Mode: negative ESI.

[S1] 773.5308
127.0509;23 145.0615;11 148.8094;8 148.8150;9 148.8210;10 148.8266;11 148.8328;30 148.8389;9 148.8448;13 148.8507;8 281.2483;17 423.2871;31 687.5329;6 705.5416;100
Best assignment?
Ion formula probably C42H74N2NaO9-. Another ion of the same compound would help confirm this. (p = 0.63). Elutes at 8.7 min. Collision energy 30.
Fragment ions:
  127.0509 = C5H7N2O2-
  145.0615 = C5H9N2O3-
  281.2483 = C18H33O2-
  687.5329 = C41H71N2O6- (CH3NaO3 lost)

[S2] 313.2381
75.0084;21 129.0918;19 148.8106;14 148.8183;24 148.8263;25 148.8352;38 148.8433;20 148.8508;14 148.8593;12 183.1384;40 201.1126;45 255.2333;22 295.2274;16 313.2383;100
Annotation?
Ion formula C18H33O4-; adduct and structure open. Elutes at 8.8 min. Collision energy 30.

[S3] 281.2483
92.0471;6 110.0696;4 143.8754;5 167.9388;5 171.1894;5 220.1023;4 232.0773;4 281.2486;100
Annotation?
Ion formula probably C18H33O2-. Possibly formed in the source. Elutes at 8.8 min. Collision energy 30.

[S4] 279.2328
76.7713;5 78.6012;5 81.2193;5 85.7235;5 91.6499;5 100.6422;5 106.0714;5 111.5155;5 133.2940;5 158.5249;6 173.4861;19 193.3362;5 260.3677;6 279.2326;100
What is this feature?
Ion formula probably C18H31O2-. This scan alone may not settle the call. Elutes at 8.7 min. Collision energy 30.

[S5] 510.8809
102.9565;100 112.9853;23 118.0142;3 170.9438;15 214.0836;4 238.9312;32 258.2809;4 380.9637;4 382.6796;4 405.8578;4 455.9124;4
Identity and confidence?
Likely inorganic or metal-containing ion. (p = 0.80). Elutes at 8.8 min. Collision energy 30.

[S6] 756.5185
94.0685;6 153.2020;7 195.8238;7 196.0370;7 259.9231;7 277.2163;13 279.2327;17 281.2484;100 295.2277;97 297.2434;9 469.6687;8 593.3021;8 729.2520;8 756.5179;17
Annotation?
A weak lead: PE 36:3;O, C41H76NO9P, [M-H]-. (p = 0.94). Elutes at 8.7 min. Collision energy 30.
Fragment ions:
  196.0370 = C5H11NO5P-
  277.2163 = C18H29O2-
  279.2327 = C18H31O2-
  281.2484 = C18H33O2-
  295.2277 = C18H31O3-
  297.2434 = C18H33O3-
  756.5179 = precursor

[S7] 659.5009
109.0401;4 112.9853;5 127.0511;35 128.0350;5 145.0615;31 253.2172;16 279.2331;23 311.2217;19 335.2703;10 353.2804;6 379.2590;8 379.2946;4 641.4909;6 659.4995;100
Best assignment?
Ion formula probably C39H67N2O6-. (p = 0.89). Elutes at 8.7 min. Collision energy 30.
Fragment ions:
  109.0401 = C5H5N2O-
  127.0511 = C5H7N2O2-
  128.0350 = C5H6NO3-
  145.0615 = C5H9N2O3-
  253.2172 = C16H29O2-
  279.2331 = C18H31O2-
  311.2217 = C18H31O4-
  335.2703 = C20H35N2O2-
  353.2804 = C20H37N2O3-
  379.2590 = C21H35N2O4-
  379.2946 = C22H39N2O3-
  641.4909 = C39H65N2O5- (H2O lost)
  659.4995 = precursor

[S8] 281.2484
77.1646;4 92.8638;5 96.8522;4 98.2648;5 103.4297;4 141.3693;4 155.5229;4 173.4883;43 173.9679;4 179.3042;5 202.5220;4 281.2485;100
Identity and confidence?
Ion formula probably C18H33O2-. This scan alone may not settle the call. Elutes at 8.7 min. Collision energy 30.

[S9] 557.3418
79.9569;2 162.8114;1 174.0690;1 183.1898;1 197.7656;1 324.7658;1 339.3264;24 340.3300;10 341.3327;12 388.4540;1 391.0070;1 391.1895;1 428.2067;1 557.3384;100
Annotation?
Ion formula probably C30H51O7S-. The selected precursor is its M+2 isotope peak. (p = 0.59). Elutes at 8.8 min. Collision energy 30.

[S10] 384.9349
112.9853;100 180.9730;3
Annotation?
Probably not a sample metabolite as such: salt cluster ion, C6O6F9Na2-. (p = 0.96). Elutes at 8.8 min. Collision energy 30.

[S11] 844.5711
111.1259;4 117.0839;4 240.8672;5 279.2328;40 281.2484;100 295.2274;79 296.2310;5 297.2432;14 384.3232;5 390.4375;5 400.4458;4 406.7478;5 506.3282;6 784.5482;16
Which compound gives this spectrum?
Likely the lipid PC 36:3;O (C44H82NO9P, [M+HCOO]-). (p = 0.85). Elutes at 8.7 min. Collision energy 30.
Fragment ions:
  279.2328 = C18H31O2-
  281.2484 = C18H33O2-
  295.2274 = C18H31O3-
  297.2432 = C18H33O3-
  784.5482 = C43H79NO9P- (C2H4O2 lost)

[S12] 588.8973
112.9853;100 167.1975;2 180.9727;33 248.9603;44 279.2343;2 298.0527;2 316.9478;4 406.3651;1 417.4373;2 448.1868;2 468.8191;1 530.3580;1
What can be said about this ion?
Likely inorganic or metal-containing ion. (p = 0.80). Elutes at 8.8 min. Collision energy 30.

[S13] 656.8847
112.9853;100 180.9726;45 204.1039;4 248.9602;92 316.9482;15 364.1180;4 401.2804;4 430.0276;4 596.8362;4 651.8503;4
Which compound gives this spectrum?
Likely inorganic or metal-containing ion. (p = 0.80). Elutes at 8.8 min. Collision energy 30.

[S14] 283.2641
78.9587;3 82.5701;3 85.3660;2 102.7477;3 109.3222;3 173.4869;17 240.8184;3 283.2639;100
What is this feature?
Ion formula C18H35O2-; adduct and structure open. This scan alone may not settle the call. Elutes at 8.7 min. Collision energy 30.

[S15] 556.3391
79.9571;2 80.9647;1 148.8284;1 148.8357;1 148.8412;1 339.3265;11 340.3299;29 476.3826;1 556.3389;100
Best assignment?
Ion formula C30H51O7S-; adduct and structure open. The selected precursor is its M+1 isotope peak. Elutes at 8.8 min. Collision energy 30.

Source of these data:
Species: Helicoverpa armigera
Instrument: Thermo Fusion Tribrid Orbitrap
Study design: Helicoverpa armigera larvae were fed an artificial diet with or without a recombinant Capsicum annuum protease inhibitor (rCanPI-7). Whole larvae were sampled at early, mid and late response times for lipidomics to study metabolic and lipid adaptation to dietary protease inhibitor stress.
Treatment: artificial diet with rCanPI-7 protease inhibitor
Material: whole larvae
Time: early response (0.5-6 h)
Method: negative mode
Medium: artificial diet
Study: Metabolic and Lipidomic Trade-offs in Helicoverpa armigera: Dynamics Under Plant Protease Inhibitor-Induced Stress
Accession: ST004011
